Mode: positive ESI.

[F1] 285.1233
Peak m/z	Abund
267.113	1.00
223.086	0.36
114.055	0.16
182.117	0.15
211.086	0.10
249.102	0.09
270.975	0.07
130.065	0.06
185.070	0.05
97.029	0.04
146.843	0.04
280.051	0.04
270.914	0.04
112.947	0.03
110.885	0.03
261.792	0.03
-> C16H17N2O3+; most likely C16H16N2O3 as [M+H]+. No structure assigned. (p = 0.78). Observed at 156 s.
Annotated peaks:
97.029 C5H5O2+
114.055 C5H8NO2+
130.065 C9H8N+
211.086 C13H11N2O+
223.086 C14H11N2O+
249.102 C16H13N2O+
267.113 C16H15N2O2+

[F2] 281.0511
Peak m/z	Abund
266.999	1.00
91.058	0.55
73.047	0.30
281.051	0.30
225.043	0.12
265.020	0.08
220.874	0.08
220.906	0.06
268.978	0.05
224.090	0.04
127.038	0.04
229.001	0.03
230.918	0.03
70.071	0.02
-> Reads as siloxane background ion. (p = 0.95). Observed at 155 s.

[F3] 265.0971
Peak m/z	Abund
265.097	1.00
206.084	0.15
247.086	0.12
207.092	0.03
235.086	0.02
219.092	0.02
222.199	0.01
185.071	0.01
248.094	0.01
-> [M+H]+ of C16H12N2O2, probably Perlolyrine, OCc1ccc(-c2nccc3c2[nH]c2ccccc23)o1. (p = 0.73). Observed at 159 s.
Annotated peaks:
185.071 C11H9N2O+
206.084 C14H10N2+•
207.092 C14H11N2+
219.092 C15H11N2+
235.086 C15H11N2O+
247.086 C16H11N2O+
265.097 precursor
Ranked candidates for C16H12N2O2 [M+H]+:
0.73 Perlolyrine, OCc1ccc(-c2nccc3c2[nH]c2ccccc23)o1
0.27 not listed

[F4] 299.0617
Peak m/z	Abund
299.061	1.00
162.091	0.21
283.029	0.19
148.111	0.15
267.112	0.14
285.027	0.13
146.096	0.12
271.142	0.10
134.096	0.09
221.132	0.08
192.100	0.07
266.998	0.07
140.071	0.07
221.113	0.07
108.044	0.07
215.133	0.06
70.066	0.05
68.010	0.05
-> Ion formula probably C12H16N2O3PS+. This scan alone may not settle the call. Observed at 157 s.

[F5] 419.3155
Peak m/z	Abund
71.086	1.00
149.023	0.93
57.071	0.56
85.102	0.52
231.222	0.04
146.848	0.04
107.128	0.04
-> C26H43O4+; most likely C26H42O4 as [M+H]+. No structure assigned. (p = 0.98). Observed at 157 s.
Annotated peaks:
57.071 C4H9+
71.086 C5H11+
85.102 C6H13+
149.023 C8H5O3+
Ranked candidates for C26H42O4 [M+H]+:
0.30 Diisononyl phthalate, CC(C)CCCCCCOC(=O)c1ccccc1C(=O)OCCCCCCC(C)C
0.05 Bis(3,5,5-trimethylhexyl) phthalate, CC(CCOC(=O)c1ccccc1C(=O)OCCC(C)CC(C)(C)C)CC(C)(C)C
0.03 bis(2,4-dimethylheptyl) benzene-1,2-dicarboxylate, CCCC(C)CC(C)COC(=O)c1ccccc1C(=O)OCC(C)CC(C)CCC
0.62 not listed

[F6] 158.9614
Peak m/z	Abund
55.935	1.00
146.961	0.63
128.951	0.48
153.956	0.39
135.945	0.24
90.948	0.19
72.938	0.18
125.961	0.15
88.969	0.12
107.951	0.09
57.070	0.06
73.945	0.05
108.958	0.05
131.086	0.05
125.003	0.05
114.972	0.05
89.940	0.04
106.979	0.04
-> Reads as inorganic or metal-containing ion. (p = 0.80). Observed at 154 s.

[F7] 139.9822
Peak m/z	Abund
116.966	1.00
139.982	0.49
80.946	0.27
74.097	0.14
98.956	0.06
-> Reads as inorganic or metal-containing ion. (p = 0.65). Observed at 157 s.

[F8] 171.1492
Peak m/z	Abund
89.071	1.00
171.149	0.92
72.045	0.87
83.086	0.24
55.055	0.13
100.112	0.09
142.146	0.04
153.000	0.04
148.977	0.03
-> C9H19N2O+; most likely C9H18N2O as [M+H]+. No structure assigned. (p = 0.90). Observed at 158 s.
Annotated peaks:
55.055 C4H7+
72.045 C3H6NO+
83.086 C6H11+
89.071 C3H9N2O+
100.112 C6H14N+
171.149 precursor
Ranked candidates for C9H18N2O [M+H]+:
0.28 3-Cyclohexyl-1,1-dimethylurea, CN(C)C(=O)NC1CCCCC1
0.72 not listed

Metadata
Organisms in the study include: Botrytis cinerea, Bacillus subtilis
MS platform: Q Exactive HF
Preparation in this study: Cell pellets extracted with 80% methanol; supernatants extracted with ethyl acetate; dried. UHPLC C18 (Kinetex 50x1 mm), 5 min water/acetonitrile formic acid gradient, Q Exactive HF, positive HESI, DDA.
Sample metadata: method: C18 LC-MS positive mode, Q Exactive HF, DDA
Data set: Botrytis-Bacillus - Interaction
